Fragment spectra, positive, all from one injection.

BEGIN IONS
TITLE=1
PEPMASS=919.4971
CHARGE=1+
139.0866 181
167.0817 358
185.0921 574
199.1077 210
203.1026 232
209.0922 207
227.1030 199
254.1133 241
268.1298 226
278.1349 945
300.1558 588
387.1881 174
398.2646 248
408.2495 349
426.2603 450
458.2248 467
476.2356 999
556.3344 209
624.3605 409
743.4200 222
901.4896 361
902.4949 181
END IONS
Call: Ion formula probably C40H71N8O16+. This ion alone may not settle the call. Retention time: 4.9 min.
Peak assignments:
  m/z 139.0866 C7H11N2O+
  m/z 167.0817 C8H11N2O2+
  m/z 185.0921 C8H13N2O3+
  m/z 199.1077 C9H15N2O3+
  m/z 203.1026 C8H15N2O4+
  m/z 209.0922 C10H13N2O3+
  m/z 227.1030 C10H15N2O4+
  m/z 254.1133 C11H16N3O4+
  m/z 278.1349 C10H20N3O6+
  m/z 300.1558 C13H22N3O5+
  m/z 398.2646 C20H36N3O5+
  m/z 901.4896 C40H69N8O15+
  m/z 902.4949 C40H70N8O15+•

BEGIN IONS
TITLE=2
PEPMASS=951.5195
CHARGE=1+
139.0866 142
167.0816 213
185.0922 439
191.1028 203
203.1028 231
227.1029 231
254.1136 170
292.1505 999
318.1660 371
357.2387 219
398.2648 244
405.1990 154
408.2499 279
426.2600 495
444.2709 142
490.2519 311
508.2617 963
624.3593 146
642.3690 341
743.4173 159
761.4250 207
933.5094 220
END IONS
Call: Ion formula probably C41H75N8O17+. Retention time: 4.9 min.
Peak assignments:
  m/z 139.0866 C7H11N2O+
  m/z 167.0816 C8H11N2O2+
  m/z 185.0922 C8H13N2O3+
  m/z 191.1028 C7H15N2O4+
  m/z 203.1028 C8H15N2O4+
  m/z 227.1029 C10H15N2O4+
  m/z 254.1136 C11H16N3O4+
  m/z 292.1505 C11H22N3O6+
  m/z 318.1660 C13H24N3O6+
  m/z 398.2648 C20H36N3O5+

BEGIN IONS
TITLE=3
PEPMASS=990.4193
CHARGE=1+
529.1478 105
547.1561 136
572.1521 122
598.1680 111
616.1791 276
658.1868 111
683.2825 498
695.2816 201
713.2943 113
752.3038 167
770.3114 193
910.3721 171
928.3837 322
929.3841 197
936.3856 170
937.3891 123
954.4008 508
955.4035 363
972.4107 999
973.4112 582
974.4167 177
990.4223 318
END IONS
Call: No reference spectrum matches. No confident formula. Mass differences fit H2O to 972.4107, 2 H2O to 954.4008, 3 H2O to 936.3856. Retention time: 5.1 min.

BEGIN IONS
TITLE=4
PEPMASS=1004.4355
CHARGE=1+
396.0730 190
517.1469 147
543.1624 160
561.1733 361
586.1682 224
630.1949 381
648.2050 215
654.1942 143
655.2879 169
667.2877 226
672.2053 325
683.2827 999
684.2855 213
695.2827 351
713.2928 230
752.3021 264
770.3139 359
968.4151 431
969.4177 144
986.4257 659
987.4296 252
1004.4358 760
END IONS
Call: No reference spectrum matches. No confident formula. Mass differences fit H2O to 986.4257, 2 H2O to 968.4151. Retention time: 5.2 min.

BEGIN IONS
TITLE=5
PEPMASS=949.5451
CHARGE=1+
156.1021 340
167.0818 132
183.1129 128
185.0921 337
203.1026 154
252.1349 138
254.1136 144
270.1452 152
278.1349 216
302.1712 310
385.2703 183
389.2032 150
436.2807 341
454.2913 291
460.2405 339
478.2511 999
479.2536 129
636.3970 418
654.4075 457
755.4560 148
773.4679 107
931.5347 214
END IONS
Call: C42H77N8O16+; most likely C42H76N8O16 as [M+H]+. No structure assigned. Retention time: 5.3 min.
Peak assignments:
  m/z 156.1021 C8H14NO2+
  m/z 167.0818 C8H11N2O2+
  m/z 183.1129 C9H15N2O2+
  m/z 185.0921 C8H13N2O3+
  m/z 203.1026 C8H15N2O4+
  m/z 252.1349 C12H18N3O3+
  m/z 254.1136 C11H16N3O4+
  m/z 270.1452 C12H20N3O4+
  m/z 278.1349 C10H20N3O6+
  m/z 302.1712 C13H24N3O5+
  m/z 931.5347 C42H75N8O15+

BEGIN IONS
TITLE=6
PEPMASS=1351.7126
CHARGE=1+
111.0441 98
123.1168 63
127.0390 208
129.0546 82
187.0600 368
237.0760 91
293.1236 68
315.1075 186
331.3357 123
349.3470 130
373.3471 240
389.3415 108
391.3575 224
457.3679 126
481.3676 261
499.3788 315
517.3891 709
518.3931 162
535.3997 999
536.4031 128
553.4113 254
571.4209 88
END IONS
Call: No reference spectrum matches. No confident formula. By mass alone: 129.0546 C6H9O3+, 127.0390 C6H7O3+, 123.1168 C9H15+, 111.0441 C6H7O2+. Retention time: 5.4 min.

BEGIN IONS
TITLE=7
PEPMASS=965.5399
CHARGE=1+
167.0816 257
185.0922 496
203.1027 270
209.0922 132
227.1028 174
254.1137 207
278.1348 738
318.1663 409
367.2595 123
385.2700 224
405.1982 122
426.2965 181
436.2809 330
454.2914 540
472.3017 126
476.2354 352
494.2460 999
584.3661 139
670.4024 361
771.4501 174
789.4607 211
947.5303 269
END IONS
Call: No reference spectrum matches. No confident formula. Mass differences fit H2O to 947.5303. By mass alone: 167.0816 C8H11N2O2+. Retention time: 5.5 min.

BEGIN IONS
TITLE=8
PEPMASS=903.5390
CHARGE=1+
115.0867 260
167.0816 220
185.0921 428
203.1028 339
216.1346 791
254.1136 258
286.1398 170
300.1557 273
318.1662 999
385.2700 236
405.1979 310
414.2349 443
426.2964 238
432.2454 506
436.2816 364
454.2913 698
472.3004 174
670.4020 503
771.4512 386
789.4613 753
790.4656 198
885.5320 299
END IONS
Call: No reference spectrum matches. No confident formula. By mass alone: 167.0816 C8H11N2O2+, 115.0867 C5H11N2O+. Retention time: 5.5 min.

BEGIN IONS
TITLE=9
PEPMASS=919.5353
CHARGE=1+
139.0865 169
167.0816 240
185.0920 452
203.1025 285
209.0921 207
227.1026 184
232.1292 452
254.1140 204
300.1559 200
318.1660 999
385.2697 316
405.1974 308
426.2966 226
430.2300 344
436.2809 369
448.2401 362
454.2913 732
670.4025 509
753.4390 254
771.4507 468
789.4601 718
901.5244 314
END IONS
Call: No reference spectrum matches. No confident formula. Mass differences fit H2O to 901.5244. By mass alone: 167.0816 C8H11N2O2+, 139.0865 C7H11N2O+. Retention time: 5.5 min.

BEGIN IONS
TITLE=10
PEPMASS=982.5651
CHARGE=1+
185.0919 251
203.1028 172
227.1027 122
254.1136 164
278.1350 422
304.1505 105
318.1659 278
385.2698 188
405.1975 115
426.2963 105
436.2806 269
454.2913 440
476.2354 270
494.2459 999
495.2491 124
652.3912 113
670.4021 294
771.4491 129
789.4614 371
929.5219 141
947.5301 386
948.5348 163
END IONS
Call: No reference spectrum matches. No confident formula. Mass differences fit H2O + NH3 to 947.5301. Retention time: 5.5 min.

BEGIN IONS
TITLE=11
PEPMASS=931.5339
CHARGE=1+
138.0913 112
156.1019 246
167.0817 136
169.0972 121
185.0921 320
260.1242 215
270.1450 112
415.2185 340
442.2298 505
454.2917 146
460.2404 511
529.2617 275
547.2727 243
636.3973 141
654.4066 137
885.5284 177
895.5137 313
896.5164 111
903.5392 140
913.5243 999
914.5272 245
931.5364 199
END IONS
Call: Ion formula probably C42H75N8O15+. This ion alone may not settle the call. Retention time: 5.5 min.
Peak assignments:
  m/z 138.0913 C8H12NO+
  m/z 156.1019 C8H14NO2+
  m/z 167.0817 C8H11N2O2+
  m/z 169.0972 C8H13N2O2+
  m/z 185.0921 C8H13N2O3+
  m/z 260.1242 C10H18N3O5+
  m/z 270.1450 C12H20N3O4+
  m/z 885.5284 C41H73N8O13+
  m/z 895.5137 C42H71N8O13+
  m/z 903.5392 C41H75N8O14+
  m/z 913.5243 C42H73N8O14+
  m/z 931.5364 precursor

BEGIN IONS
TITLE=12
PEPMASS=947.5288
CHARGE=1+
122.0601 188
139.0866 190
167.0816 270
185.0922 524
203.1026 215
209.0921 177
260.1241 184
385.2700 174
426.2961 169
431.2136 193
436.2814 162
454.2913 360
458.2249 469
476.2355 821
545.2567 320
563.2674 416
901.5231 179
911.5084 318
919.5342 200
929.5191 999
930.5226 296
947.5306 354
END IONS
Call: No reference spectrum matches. No confident formula. Mass differences fit H2O to 929.5191, CO to 919.5342, 2 H2O to 911.5084, CH2O2 to 901.5231. By mass alone: 167.0816 C8H11N2O2+, 139.0866 C7H11N2O+, 122.0601 C7H8NO+. Retention time: 5.5 min.

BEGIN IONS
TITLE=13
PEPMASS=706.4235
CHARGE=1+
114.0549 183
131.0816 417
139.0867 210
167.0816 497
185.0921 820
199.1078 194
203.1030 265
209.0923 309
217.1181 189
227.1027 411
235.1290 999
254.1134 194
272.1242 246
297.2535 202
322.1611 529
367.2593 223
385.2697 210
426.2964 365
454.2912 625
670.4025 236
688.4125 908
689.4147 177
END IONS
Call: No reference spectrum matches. Formula candidates: C32H60N5O12+ (score 0.22, explains 100%). Mass differences fit H2O to 688.4125, 2 H2O to 670.4025. By mass alone: 167.0816 C8H11N2O2+, 139.0867 C7H11N2O+, 131.0816 C5H11N2O2+, 114.0549 C5H8NO2+. Retention time: 5.6 min.

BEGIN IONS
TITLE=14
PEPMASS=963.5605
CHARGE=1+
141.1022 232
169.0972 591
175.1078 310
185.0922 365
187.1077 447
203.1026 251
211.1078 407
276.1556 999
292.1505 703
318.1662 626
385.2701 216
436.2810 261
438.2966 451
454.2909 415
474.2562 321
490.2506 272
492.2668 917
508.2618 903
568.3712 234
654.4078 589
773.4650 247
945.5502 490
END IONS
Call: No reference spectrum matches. No confident formula. Mass differences fit H2O to 945.5502. By mass alone: 169.0972 C8H13N2O2+, 141.1022 C7H13N2O+. Retention time: 5.6 min.

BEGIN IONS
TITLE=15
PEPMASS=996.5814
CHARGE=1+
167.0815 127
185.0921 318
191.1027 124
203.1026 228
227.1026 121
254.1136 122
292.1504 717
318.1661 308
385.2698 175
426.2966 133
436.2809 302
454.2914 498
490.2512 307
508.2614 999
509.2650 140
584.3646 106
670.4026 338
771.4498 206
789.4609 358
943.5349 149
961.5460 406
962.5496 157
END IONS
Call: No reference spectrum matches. No confident formula. Mass differences fit H2O + NH3 to 961.5460. By mass alone: 167.0815 C8H11N2O2+. Retention time: 5.6 min.

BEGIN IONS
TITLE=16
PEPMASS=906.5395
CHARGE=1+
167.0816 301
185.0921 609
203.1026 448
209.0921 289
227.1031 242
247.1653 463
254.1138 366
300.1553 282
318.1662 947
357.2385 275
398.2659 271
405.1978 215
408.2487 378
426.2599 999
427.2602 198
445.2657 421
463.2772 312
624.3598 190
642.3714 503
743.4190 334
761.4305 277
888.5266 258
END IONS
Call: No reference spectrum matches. No confident formula. By mass alone: 167.0816 C8H11N2O2+. Retention time: 5.6 min.

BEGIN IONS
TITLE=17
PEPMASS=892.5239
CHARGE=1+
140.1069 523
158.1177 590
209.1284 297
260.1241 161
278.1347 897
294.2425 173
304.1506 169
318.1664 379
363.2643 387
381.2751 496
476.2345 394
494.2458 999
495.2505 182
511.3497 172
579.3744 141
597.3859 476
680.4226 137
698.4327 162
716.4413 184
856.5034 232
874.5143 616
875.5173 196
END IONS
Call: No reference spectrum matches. No confident formula. Mass differences fit H2O to 874.5143, 2 H2O to 856.5034. By mass alone: 158.1177 C8H16NO2+, 140.1069 C8H14NO+. Retention time: 5.7 min.

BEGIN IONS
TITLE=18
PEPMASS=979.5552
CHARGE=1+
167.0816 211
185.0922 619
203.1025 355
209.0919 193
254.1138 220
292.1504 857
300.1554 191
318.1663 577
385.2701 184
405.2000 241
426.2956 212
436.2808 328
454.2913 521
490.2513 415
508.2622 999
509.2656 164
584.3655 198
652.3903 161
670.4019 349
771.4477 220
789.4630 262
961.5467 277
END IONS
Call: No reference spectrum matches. No confident formula. Mass differences fit H2O to 961.5467. By mass alone: 167.0816 C8H11N2O2+. Retention time: 5.7 min.

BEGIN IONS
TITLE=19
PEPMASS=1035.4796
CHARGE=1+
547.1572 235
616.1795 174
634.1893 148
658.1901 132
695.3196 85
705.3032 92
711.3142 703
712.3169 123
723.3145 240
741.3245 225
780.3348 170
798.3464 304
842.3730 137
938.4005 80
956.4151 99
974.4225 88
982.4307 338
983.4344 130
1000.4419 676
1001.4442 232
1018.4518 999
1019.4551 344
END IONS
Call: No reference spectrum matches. No confident formula. Mass differences fit NH3 to 1018.4518, H2O + NH3 to 1000.4419. Retention time: 5.8 min.

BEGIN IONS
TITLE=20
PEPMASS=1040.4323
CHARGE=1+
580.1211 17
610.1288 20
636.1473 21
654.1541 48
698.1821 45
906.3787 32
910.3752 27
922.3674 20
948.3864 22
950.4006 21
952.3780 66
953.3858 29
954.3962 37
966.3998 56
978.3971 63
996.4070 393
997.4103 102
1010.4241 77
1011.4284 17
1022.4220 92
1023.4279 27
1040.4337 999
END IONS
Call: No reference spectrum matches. No confident formula. Mass differences fit H2O to 1022.4220, CH2O to 1010.4241. Retention time: 5.8 min.

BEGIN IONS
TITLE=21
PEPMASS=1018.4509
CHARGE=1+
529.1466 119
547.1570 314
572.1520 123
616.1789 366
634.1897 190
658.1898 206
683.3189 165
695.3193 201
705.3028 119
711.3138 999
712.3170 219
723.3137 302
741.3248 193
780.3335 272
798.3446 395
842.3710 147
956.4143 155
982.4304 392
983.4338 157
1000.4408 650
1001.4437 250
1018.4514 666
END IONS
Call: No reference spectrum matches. No confident formula. Mass differences fit H2O to 1000.4408, 2 H2O to 982.4304. Retention time: 5.9 min.

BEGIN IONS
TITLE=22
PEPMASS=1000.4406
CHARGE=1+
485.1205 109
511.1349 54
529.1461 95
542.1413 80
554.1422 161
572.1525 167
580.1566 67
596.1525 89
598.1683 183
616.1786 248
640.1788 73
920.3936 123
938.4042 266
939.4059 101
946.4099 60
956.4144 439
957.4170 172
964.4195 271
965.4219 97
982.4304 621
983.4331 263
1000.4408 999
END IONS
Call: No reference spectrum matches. No confident formula. Mass differences fit H2O to 982.4304, 2 H2O to 964.4195. Retention time: 5.9 min.

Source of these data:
Source: Brevibacillus sp. CF112
Mass spectrometer: Q Exactive
Extract: methanol-water (1:1)
Medium: R2A
Method: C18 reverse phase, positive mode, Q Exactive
Strain: Brevibacillus sp. CF112
Material: culture supernatant
Project: Populus trees 153 microbial isolates
Accession: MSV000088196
